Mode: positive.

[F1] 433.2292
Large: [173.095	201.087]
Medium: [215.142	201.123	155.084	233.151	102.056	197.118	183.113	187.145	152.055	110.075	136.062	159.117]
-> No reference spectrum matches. No confident formula. Low-mass fragments fit 159.117 C12H15+, 102.056 C4H8NO2+. Observed at 0.7 min.

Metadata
Source given for the study: animalia
Instrument: maXis
Preparation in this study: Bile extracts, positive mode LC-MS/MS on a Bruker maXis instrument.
Material: bile
Method: positive mode LC-MS/MS, maXis
Dataset: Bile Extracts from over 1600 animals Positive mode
